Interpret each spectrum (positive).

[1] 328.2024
1. 158.0712|4% [C9H8N3+]
2. 184.0869|8% [C11H10N3+]
3. 240.9092|2%
4. 282.1978|2%
5. 310.1919|39% [C19H24N3O+ loss of H2O]
6. 328.2021|100% [C19H26N3O2+ precursor]
Result: Tentative composition C19H26N3O2+. RT 8.1 min.

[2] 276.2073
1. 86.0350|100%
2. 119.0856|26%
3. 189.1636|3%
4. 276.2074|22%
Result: Low-mass fragments fit 119.0856 C9H11+. Candidate ion formulas, none certain: C16H26N3O+, score 0.86. If right, neutral C16H25N3O, [M+H]+. RT 8.2 min.

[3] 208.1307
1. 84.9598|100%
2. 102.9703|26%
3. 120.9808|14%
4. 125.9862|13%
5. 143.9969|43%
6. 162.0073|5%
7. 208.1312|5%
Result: Composition C10H19NNaO2+; not identified further. This ion alone may not settle the call. Much of the strong signal is not assigned to this ion. RT 5.4 min.

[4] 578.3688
1. 93.0696|1%
2. 94.0652|3% [C6H8N+]
3. 110.0964|1% [C7H12N+]
4. 123.1047|1%
5. 136.1125|1% [C9H14N+]
6. 150.1275|1% [C10H16N+]
7. 219.2155|1%
8. 296.1865|1% [C16H26NO4+]
9. 304.2667|1%
10. 308.9842|1%
11. 394.1814|1%
12. 438.3442|1%
13. 446.3300|2%
14. 482.3255|5% [C30H44NO4+ loss of C2H8O4]
15. 491.2757|1%
16. 500.3383|12% [C30H46NO5+ loss of C2H6O3]
17. 516.3346|5%
18. 518.3508|5%
19. 542.3470|5% [C32H48NO6+ loss of 2 H2O]
20. 560.2059|1%
21. 560.3591|30% [C32H50NO7+ loss of H2O]
22. 578.3693|100% [C32H52NO8+ precursor]
Result: Tentative composition C32H52NO8+. RT 7.6 min.

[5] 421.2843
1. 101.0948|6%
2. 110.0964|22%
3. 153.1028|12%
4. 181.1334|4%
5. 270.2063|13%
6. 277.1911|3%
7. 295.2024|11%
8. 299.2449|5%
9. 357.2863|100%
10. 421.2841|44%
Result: Low-mass fragments fit 153.1028 C8H13N2O+, 110.0964 C7H12N+. RT 4.2 min.

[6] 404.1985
1. 91.0542|7% [C7H7+]
2. 93.0700|4%
3. 113.0152|4%
4. 119.0857|9% [C9H11+]
5. 124.0393|4% [C6H6NO2+]
6. 131.0855|3%
7. 133.1010|4%
8. 209.1325|3%
9. 214.1230|5% [C14H16NO+]
10. 267.1625|4%
11. 320.1409|3%
12. 386.1882|100% [C23H29ClNO2+ loss of H2O]
13. 404.1987|23% [C23H31ClNO3+ precursor]
Result: C23H31ClNO3+; most likely C23H30ClNO3 as [M+H]+. No structure assigned. RT 6.6 min.

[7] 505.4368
1. 84.0809|41% [C5H10N+]
2. 112.0758|4% [C6H10NO+]
3. 113.1073|4% [C6H13N2+]
4. 114.0915|14% [C6H12NO+]
5. 143.1180|3% [C7H15N2O+]
6. 155.1179|33% [C8H15N2O+]
7. 157.1338|5% [C8H17N2O+]
8. 198.1491|2%
9. 209.1652|3% [C12H21N2O+]
10. 216.1597|10% [C11H22NO3+]
11. 227.1757|25% [C12H23N2O2+]
12. 245.1862|71% [C12H25N2O3+]
13. 313.2486|48% [C17H33N2O3+]
14. 437.3725|4%
15. 505.4367|100% [C31H57N2O3+ precursor]
Result: Tentative composition C31H57N2O3+. RT 9.1 min.

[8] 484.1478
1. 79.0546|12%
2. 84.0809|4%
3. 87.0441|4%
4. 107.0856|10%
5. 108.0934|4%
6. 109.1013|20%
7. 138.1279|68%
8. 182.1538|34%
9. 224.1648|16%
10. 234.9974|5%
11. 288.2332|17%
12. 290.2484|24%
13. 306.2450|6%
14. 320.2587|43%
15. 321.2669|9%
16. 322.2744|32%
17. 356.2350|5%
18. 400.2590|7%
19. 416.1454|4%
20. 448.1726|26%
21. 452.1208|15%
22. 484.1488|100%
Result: Neutral losses: CH4O to 452.1208. Low-mass fragments fit 138.1279 C9H16N+, 109.1013 C8H13+, 107.0856 C8H11+, 87.0441 C4H7O2+, 84.0809 C5H10N+, 79.0546 C6H7+. RT 9.3 min.

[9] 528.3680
1. 182.1541|100% [C11H20NO+]
2. 400.2851|11% [C25H38NO3+]
3. 528.3699|21% [C32H50NO5+ precursor]
Result: Tentative composition C32H50NO5+. RT 7.5 min.

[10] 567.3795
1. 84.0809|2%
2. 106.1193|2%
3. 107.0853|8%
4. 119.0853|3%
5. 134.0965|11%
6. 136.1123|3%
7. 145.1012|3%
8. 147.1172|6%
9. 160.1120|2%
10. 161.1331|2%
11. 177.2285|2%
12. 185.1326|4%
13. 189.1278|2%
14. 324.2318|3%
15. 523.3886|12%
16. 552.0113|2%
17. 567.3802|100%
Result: Neutral losses: CO2 to 523.3886. Candidate ion formulas, none certain: C34H51N2O5+, score 0.66. If C34H51N2O5+: peaks explained: 523.3886 C33H51N2O3+, 324.2318 C22H30NO+, 189.1278 C13H17O+, 185.1326 C14H17+, 161.1331 C12H17+, 160.1120 C11H14N+, 147.1172 C11H15+, 145.1012 C11H13+, 136.1123 C9H14N+, 134.0965 C9H12N+, 119.0853 C9H11+, 107.0853 C8H11+, 84.0809 C5H10N+. RT 8.7 min.

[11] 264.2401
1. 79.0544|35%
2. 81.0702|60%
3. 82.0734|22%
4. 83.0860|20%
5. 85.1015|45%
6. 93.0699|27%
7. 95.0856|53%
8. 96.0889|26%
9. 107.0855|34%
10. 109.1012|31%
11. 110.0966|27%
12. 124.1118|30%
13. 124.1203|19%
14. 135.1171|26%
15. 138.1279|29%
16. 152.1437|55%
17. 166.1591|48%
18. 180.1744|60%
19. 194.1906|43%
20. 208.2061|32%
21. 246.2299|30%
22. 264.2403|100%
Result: Composition C18H31O+; not identified further. What was isolated is the M+1 isotope of that ion. RT 11.3 min.

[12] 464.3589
1. 81.0701|8% [C6H9+]
2. 85.0286|10% [C4H5O2+]
3. 95.0857|9% [C7H11+]
4. 97.0282|4%
5. 97.1014|6% [C7H13+]
6. 102.0549|5% [C4H8NO2+]
7. 109.1009|6% [C8H13+]
8. 127.0393|5% [C6H7O3+]
9. 240.2680|3%
10. 254.2848|15% [C17H36N+]
11. 266.2845|10% [C18H36N+]
12. 284.2951|100% [C18H38NO+]
13. 302.3058|95% [C18H40NO2+]
14. 308.2953|4%
15. 326.3068|8%
16. 344.3166|6% [C20H42NO3+]
17. 428.3383|6% [C24H46NO5+ loss of 2 H2O]
18. 446.3477|9% [C24H48NO6+ loss of H2O]
19. 464.3593|28% [C24H50NO7+ precursor]
Result: Tentatively the lipid HexSPB 18:0;O2 (C24H49NO7, [M+H]+). RT 9.6 min.

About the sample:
Source given for the study: environmental samples
Mass spectrometer: Q Exactive
Study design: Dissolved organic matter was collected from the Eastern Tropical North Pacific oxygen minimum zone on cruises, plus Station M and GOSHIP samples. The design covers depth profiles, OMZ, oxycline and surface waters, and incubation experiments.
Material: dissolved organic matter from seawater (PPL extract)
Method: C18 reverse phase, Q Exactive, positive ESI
Setting: oxycline
Extract: solid phase extraction (PPL), methanol
Title: Lab ETNP 2017 and 2018
Repository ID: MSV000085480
